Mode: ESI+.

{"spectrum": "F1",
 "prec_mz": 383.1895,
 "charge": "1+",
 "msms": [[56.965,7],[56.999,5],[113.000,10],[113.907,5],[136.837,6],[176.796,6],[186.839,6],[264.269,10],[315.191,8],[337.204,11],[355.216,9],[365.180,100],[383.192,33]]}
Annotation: Mass differences fit H2O to 365.180. Tentative formulas, best first: C15H28N4NaO6+ (40% of fragment height). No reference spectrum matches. Elutes at 6.6 min.

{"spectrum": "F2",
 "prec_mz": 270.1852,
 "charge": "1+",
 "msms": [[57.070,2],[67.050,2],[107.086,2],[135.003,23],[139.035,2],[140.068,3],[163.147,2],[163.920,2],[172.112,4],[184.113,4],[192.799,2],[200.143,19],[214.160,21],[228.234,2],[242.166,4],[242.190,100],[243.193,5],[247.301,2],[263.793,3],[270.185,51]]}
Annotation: Mass differences fit CO to 242.190. Ion C18H24NO+, likely [M+H]+ of C18H23NO; structure open. Estimated probability 0.79. Elutes at 6.8 min.

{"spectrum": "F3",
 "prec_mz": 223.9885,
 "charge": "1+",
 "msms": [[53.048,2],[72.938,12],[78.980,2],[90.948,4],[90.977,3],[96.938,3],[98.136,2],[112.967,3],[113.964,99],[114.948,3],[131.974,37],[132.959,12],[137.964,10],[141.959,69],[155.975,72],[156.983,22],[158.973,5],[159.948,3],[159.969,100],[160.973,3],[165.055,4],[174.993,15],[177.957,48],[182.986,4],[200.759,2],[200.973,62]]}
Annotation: Reads as inorganic or metal-containing ion. Estimated probability 0.80. Elutes at 6.7 min.

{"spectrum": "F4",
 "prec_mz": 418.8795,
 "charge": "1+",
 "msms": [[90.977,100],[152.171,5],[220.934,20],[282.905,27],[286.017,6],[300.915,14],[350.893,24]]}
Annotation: Reads as inorganic or metal-containing ion. Estimated probability 0.80. Elutes at 6.8 min.

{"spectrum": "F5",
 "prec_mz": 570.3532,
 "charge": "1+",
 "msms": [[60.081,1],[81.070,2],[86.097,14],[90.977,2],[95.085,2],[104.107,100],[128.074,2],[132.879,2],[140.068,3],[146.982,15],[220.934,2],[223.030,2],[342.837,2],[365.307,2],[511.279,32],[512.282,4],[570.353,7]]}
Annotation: Mass differences fit C3H9N to 511.279. Tentatively the lipid LPC 20:2 (C28H54NO7P, [M+Na]+). Estimated probability 0.54. Elutes at 6.6 min.

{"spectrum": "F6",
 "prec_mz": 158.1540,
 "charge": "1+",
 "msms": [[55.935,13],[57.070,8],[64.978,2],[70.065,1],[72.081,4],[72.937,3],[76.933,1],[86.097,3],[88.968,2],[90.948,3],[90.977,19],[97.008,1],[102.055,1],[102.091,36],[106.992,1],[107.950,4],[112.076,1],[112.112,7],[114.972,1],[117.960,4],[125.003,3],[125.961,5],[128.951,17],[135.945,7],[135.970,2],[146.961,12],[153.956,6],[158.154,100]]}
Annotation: Mass differences fit C2H6O to 112.112, C4H8 to 102.091. Ion C9H20NO+, likely [M+H]+ of C9H19NO; structure open. Elutes at 6.8 min.

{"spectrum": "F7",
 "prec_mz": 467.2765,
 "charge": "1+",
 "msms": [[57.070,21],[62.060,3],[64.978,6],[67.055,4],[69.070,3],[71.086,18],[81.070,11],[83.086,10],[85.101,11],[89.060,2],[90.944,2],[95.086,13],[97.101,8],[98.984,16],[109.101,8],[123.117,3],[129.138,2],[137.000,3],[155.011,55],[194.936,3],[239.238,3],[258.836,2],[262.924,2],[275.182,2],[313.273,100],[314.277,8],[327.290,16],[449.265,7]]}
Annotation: Ion formula probably C22H44O8P+. Class: Glycerophospholipids. Estimated probability 0.68. Elutes at 6.6 min.

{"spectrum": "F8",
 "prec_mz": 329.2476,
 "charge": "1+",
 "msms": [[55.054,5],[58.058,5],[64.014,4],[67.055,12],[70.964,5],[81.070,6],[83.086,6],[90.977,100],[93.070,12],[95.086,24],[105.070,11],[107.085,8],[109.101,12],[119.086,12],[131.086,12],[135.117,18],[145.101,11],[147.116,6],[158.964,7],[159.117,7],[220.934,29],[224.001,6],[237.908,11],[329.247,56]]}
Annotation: Ion formula C22H33O2+; adduct and structure open. Elutes at 6.7 min.

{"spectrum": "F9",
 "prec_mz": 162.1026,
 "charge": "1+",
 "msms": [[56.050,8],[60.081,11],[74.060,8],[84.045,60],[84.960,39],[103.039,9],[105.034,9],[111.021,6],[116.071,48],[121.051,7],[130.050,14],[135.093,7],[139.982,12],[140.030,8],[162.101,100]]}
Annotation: Mass differences fit HCN to 135.093. By mass alone: 60.081 C3H10N+, 56.050 C3H6N+. No confident formula. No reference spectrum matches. Elutes at 6.7 min.

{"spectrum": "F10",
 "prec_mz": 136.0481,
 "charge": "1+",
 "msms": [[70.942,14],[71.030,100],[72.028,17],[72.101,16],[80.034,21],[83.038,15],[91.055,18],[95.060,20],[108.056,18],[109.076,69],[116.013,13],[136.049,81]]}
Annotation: Ion formula probably C4H7N3NaO+. This ion alone may not settle the call. Elutes at 6.7 min.

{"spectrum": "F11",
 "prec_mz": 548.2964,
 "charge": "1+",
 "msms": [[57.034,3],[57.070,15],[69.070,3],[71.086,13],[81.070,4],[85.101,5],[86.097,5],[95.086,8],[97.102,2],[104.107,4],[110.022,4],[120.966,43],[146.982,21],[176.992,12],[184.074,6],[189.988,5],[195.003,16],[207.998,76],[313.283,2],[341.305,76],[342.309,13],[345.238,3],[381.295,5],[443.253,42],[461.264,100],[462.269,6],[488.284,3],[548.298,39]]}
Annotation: Tentatively the lipid LPS 18:0 (C24H48NO9P, [M+Na]+). Estimated probability 0.67. Elutes at 6.8 min.

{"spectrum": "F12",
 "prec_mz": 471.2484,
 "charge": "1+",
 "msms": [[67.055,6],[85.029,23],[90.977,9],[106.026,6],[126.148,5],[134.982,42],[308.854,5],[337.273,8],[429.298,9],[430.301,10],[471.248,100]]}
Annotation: [M+Na]+ of C22H41O7P; a weak lead is CCCCCC=CCC=CCCCCCCCC(=O)OCC(O)COP(=O)(O)OC or something close to it. Class: Glycerophospholipids. A better scan would help confirm this. Estimated probability 0.51. Elutes at 6.7 min.
Chance of each structure for C22H41O7P [M+Na]+: 51% CCCCCC=CCC=CCCCCCCCC(=O)OCC(O)COP(=O)(O)OC; 5% CCCCCC=CCC=CCCCCCCCC(=O)OC(CO)COP(=O)(O)OC (in silico); 44% not listed

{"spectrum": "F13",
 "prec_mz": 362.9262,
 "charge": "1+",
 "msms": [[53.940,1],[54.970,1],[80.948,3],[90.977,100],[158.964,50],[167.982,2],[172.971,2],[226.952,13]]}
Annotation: Reads as salt cluster ion (C5H5O10Na6+). Estimated probability 0.94. Elutes at 6.8 min.

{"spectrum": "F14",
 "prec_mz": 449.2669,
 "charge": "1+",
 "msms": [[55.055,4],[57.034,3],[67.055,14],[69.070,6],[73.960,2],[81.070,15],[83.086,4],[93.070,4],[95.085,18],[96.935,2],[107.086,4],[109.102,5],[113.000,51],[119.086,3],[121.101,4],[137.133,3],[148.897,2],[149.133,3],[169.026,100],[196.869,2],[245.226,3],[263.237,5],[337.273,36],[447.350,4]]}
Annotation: [M+H]+ of C22H41O7P; a weak lead is CCCCCC=CCC=CCCCCCCCC(=O)OCC(O)COP(=O)(O)OC or something close to it. Class: Glycerophospholipids. Estimated probability 0.53. Elutes at 6.7 min.
Chance of each structure for C22H41O7P [M+H]+: 53% CCCCCC=CCC=CCCCCCCCC(=O)OCC(O)COP(=O)(O)OC; 4% CCCCCC=CCC=CCCCCCCCC(=O)OC(CO)COP(=O)(O)OC (in silico); 43% not listed

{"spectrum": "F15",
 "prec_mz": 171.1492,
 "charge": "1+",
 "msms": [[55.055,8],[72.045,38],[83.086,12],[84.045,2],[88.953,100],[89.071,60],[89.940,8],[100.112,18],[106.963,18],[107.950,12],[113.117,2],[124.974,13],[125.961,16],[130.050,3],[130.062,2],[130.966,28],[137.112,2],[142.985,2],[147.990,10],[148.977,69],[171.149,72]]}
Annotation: Ion C9H19N2O+, likely [M+H]+ of C9H18N2O; structure open. Some main peaks are unassigned, so the spectrum may be mixed. Elutes at 6.6 min.

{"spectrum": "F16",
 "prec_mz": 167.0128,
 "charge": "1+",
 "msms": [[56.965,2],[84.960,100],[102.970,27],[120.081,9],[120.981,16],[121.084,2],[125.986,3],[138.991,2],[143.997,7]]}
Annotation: Reads as inorganic or metal-containing ion. Estimated probability 0.80. Elutes at 6.6 min.

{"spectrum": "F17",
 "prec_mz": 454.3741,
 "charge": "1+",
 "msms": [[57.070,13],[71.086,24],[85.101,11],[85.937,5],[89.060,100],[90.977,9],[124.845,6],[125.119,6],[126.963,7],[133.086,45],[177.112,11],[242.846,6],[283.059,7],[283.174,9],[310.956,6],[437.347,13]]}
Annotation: Mass differences fit NH3 to 437.347. [M+NH4]+ of C23H48O7; a weak lead is CCCCCCCCCCCOCCOCCOCCOCCOCCOCCO or something close to it. Class: Organooxygen compounds. Estimated probability 0.65. Elutes at 6.7 min.
Chance of each structure for C23H48O7 [M+NH4]+: 65% CCCCCCCCCCCOCCOCCOCCOCCOCCOCCO; 35% not listed

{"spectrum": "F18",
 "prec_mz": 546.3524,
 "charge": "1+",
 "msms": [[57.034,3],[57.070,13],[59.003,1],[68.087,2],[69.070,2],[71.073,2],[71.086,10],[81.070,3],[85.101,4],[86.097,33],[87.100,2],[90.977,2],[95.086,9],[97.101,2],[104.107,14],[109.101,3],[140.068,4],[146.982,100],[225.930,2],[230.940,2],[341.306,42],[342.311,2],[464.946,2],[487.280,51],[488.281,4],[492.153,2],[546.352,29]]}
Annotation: Mass differences fit C3H9N to 487.280. Ion C26H54NNaO7P+, likely [M+Na]+ of C26H54NO7P; structure open. Class: Glycerophospholipids. Estimated probability 1.00. Elutes at 6.8 min.

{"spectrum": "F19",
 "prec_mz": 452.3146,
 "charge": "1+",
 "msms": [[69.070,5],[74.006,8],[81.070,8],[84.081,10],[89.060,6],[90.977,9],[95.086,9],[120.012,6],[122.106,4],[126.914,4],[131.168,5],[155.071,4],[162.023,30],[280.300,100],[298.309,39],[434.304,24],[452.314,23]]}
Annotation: Mass differences fit H2O to 434.304. Tentatively the lipid LPE O-17:1 (C22H46NO6P, [M+H]+). Estimated probability 0.64. Elutes at 6.7 min.
